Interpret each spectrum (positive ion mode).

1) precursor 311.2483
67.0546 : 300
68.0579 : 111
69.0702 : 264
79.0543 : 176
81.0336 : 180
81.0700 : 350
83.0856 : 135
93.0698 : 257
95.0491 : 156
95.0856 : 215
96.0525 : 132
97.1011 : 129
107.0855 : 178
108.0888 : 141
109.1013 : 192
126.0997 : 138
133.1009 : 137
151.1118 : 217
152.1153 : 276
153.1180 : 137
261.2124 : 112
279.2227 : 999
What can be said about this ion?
Neutral losses: CH4O to 279.2227. Low-mass fragments fit 133.1009 C10H13+, 109.1013 C8H13+, 107.0855 C8H11+, 97.1011 C7H13+, 95.0856 C7H11+, 95.0491 C6H7O+, 93.0698 C7H9+, 83.0856 C6H11+, 81.0700 C6H9+, 81.0336 C5H5O+, 79.0543 C6H7+, 69.0702 C5H9+, 67.0546 C5H7+. It comes off at 7.6 min.

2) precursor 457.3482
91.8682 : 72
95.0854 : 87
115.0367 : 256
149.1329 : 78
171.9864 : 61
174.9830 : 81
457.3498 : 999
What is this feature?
Low-mass fragments fit 149.1329 C11H17+, 95.0854 C7H11+. It comes off at 7.6 min.

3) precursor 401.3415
68.0995 : 55
69.0702 : 68 C5H9+
81.0700 : 162 C6H9+
95.0858 : 164 C7H11+
107.0854 : 58 C8H11+
109.9604 : 61
121.1010 : 101
135.1171 : 167 C10H15+
147.1170 : 150 C11H15+
149.0960 : 64 C10H13O+
149.1327 : 159 C11H17+
161.1327 : 136 C12H17+
163.1485 : 149 C12H19+
213.9212 : 62
257.2264 : 999 C19H29+
355.3374 : 382
401.3434 : 112 C27H45O2+ precursor
Which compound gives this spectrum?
Ion C27H45O2+, likely [M+H]+ of C27H44O2; structure open. Likely class: Steroids and steroid derivatives. It comes off at 7.7 min.
Structure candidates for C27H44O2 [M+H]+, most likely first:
  CC(C=O)CCC1OC2CC3C4CCC5CCCCC5(C)C4CCC3(C)C2C1C (17%)
  Sapogenins, CC1CCC2(OC1)OC1CC3C4CCC5CCCCC5(C)C4CCC3(C)C1C2C (14%)
  CC(C)CCCC1C(=O)OC2CC3C4CCC5CCCCC5(C)C4CCC3(C)C21 (in silico) (5%)
  CC(CO)CCC=C1CC2C(CC3C4CCC5CCCCC5(C)C4CCC23C)O1 (4%)
  not listed (60%)

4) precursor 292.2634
67.0542 : 52 C5H7+
68.0224 : 43
69.0702 : 49 C5H9+
79.0546 : 50 C6H7+
80.0580 : 32
81.0699 : 107 C6H9+
93.0702 : 53 C7H9+
94.0730 : 38
110.0600 : 175 C6H8NO+
121.1008 : 39
135.1158 : 48 C10H15+
136.1202 : 51
154.8851 : 40
175.1266 : 37
258.1712 : 38
264.2669 : 85
292.2634 : 999 C19H34NO+ precursor
Annotation?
Ion C19H34NO+, likely [M+H]+ of C19H33NO; structure open. It comes off at 7.7 min.

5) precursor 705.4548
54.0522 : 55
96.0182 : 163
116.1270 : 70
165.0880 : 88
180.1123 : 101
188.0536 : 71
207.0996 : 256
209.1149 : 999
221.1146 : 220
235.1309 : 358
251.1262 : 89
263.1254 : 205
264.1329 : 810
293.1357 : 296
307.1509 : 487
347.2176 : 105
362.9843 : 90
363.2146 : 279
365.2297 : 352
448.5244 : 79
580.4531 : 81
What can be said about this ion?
No confident match or formula. It comes off at 7.9 min.

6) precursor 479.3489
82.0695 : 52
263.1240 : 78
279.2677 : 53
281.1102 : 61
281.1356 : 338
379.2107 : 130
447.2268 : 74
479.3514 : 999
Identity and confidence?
Tentative composition C30H48NaO3+. A better scan would help confirm this. It comes off at 7.9 min.

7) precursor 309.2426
67.0545 : 346 C5H7+
69.0704 : 218 C5H9+
71.0858 : 408 C5H11+
79.0549 : 205 C6H7+
81.0701 : 373 C6H9+
83.0859 : 181 C6H11+
93.0698 : 398 C7H9+
95.0496 : 178 C6H7O+
95.0853 : 350 C7H11+
97.1015 : 230 C7H13+
99.0805 : 384 C6H11O+
107.0859 : 315 C8H11+
109.1015 : 204 C8H13+
121.1009 : 288
125.0965 : 185 C8H13O+
133.1013 : 209 C10H13+
135.1173 : 207 C10H15+
151.1118 : 289 C10H15O+
161.1324 : 255 C12H17+
165.1270 : 239 C11H17O+
277.2163 : 999 C18H29O2+ loss of CH4O
309.2428 : 175 C19H33O3+ precursor
What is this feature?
A weak lead: FA 18:3;O methyl ester, C19H32O3, [M+H]+. It comes off at 8.4 min.

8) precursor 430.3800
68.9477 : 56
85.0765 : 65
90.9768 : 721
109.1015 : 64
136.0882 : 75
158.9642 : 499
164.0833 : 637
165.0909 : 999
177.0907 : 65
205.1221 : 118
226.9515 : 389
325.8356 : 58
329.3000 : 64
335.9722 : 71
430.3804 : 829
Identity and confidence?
Low-mass fragments fit 109.1015 C8H13+, 85.0765 C4H9N2+. It comes off at 10.1 min.

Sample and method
Source given for the study: environmental samples
Instrument: Q Exactive
Sample: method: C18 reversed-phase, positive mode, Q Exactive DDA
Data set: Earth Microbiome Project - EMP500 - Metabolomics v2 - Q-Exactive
